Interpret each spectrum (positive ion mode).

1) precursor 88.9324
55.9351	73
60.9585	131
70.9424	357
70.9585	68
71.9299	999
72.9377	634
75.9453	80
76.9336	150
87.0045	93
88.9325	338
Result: Likely inorganic or metal-containing ion. RT = 134 s

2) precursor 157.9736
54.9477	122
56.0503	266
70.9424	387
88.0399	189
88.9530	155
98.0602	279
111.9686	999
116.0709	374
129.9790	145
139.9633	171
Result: Likely inorganic or metal-containing ion. RT = 135 s

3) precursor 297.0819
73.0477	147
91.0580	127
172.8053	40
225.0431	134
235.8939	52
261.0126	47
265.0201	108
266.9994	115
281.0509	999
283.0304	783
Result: Probably not a sample metabolite as such: iron adduct ion, FeC10H25O4S+. RT = 133 s

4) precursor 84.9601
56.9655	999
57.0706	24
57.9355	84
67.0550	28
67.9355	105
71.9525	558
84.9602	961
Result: Likely inorganic or metal-containing ion. A better scan would help confirm this. RT = 136 s

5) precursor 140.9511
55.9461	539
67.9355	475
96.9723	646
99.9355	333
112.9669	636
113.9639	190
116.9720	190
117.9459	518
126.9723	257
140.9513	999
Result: Likely inorganic or metal-containing ion. RT = 131 s

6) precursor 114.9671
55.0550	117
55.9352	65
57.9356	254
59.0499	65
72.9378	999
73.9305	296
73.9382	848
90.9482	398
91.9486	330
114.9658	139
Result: Likely inorganic or metal-containing ion. RT = 131 s

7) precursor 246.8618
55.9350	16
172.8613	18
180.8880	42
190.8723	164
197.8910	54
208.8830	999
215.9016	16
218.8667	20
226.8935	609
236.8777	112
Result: Likely inorganic or metal-containing ion. RT = 136 s

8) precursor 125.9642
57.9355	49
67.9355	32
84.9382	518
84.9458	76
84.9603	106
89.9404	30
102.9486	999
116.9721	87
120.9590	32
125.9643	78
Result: Likely inorganic or metal-containing ion. RT = 132 s

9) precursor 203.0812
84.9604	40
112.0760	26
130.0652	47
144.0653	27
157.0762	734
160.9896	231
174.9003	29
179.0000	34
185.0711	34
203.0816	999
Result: Ion formula probably C11H11N2O2+. This spectrum alone may not be enough to confirm it. RT = 140 s.
Fragment ions: m/z 203.0816 precursor | m/z 185.0711 C11H9N2O+ (loss of H2O) | m/z 157.0762 C10H9N2+ (loss of CH2O2) | m/z 130.0652 C9H8N+ (loss of C2H3NO2)

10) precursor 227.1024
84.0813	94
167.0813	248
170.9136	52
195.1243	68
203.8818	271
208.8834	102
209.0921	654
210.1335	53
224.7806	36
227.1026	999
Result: Likely formula C10H14N2O4 ([M+H]+, ion C10H15N2O4+). A better scan would help confirm this. RT = 136 s.
Fragment ions: m/z 227.1026 precursor | m/z 209.0921 C10H13N2O3+ (loss of H2O) | m/z 167.0813 C8H11N2O2+ (loss of C2H4O2) | m/z 84.0813 C5H10N+ (loss of C5H5NO4)

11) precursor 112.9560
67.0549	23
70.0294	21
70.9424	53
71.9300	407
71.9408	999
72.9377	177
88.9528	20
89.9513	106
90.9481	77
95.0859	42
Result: Likely inorganic or metal-containing ion. RT = 131 s

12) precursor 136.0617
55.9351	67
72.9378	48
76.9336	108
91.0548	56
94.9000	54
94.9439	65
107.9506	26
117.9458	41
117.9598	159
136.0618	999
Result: Ion formula probably C5H6N5+. This spectrum alone may not be enough to confirm it. RT = 139 s

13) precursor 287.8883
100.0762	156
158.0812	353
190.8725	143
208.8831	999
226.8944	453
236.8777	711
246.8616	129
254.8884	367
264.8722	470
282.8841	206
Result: Likely inorganic or metal-containing ion. RT = 137 s

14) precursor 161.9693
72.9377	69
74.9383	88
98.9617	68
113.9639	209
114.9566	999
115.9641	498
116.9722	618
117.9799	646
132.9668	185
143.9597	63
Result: Likely inorganic or metal-containing ion. RT = 134 s

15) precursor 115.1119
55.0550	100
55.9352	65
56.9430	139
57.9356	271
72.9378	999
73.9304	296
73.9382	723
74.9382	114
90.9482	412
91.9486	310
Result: Likely inorganic or metal-containing ion. RT = 137 s

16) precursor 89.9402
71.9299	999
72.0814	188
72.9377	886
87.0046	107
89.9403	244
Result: Likely inorganic or metal-containing ion. RT = 137 s

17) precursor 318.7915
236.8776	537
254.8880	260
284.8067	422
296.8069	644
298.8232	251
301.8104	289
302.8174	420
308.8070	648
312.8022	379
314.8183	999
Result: Likely inorganic or metal-containing ion. RT = 132 s

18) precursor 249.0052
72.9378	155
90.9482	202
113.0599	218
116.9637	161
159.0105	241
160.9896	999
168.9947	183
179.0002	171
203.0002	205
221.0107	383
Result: Probably not a sample metabolite as such: iron adduct ion, FeC8H12NO3Na+. RT = 141 s

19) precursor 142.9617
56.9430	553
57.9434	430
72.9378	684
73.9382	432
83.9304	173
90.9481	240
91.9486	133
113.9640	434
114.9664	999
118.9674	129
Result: Likely inorganic or metal-containing ion. RT = 138 s

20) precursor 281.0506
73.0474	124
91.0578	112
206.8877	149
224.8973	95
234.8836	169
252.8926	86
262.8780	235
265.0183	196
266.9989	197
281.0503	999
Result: Likely siloxane background ion. A better scan would help confirm this. RT = 133 s

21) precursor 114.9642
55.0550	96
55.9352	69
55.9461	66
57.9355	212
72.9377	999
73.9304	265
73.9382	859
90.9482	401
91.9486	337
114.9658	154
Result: Unknown. RT = 131 s

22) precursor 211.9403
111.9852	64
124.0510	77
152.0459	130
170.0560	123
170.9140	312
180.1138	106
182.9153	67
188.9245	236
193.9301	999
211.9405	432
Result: Likely inorganic or metal-containing ion. A better scan would help confirm this. RT = 132 s

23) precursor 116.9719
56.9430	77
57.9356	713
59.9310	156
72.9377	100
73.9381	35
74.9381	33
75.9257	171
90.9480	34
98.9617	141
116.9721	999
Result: Likely inorganic or metal-containing ion. RT = 135 s

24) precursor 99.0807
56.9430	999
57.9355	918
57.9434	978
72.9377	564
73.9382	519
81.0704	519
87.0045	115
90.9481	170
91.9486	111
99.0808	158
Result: Ion formula probably C6H11O+. This ion alone may not settle the call. Some main peaks are unassigned, so the spectrum may be mixed. RT = 136 s

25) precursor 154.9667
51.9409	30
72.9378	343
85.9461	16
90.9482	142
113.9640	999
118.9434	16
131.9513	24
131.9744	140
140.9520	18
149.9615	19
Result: Likely inorganic or metal-containing ion. RT = 134 s

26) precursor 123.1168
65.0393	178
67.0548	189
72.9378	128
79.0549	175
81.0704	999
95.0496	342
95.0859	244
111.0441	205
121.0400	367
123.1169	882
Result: The ion is C9H15+. A better scan would help confirm this. RT = 140 s.
Fragment ions: m/z 123.1169 precursor | m/z 95.0859 C7H11+ (loss of C2H4) | m/z 81.0704 C6H9+ (loss of C3H6) | m/z 79.0549 C6H7+ (loss of C3H8) | m/z 67.0548 C5H7+ (loss of C4H8) | m/z 65.0393 C5H5+ (loss of C4H10)

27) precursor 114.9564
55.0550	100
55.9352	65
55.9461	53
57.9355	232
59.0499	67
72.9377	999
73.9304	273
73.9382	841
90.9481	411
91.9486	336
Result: Likely inorganic or metal-containing ion. RT = 131 s

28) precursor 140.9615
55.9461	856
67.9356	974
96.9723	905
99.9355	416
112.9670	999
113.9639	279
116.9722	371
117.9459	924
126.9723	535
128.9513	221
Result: Likely inorganic or metal-containing ion. RT = 137 s

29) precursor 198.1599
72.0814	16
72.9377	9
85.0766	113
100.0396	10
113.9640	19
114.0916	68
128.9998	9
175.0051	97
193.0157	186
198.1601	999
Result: The ion is C10H20N3O+. A better scan would help confirm this. RT = 136 s

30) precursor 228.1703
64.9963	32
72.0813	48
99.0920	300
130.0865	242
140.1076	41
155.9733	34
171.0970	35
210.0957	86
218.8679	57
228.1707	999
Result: Formula candidates: C11H22N3O2+ 0.47. By mass alone: 140.1076 C8H14NO+, 130.0865 C6H12NO2+, 99.0920 C5H11N2+, 72.0813 C4H10N+. RT = 140 s

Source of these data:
Organism or sample type: Caenorhabditis elegans
Mass spectrometer: Q Exactive HF
Sample metadata: material: worm body (endo-metabolome); method: MS2 acquisition: top5; genotype: wild type (N2)
Data set: Modular metabolite assembly in C. elegans depends on carboxylesterases and formation of lysosome-related organelles
Keywords: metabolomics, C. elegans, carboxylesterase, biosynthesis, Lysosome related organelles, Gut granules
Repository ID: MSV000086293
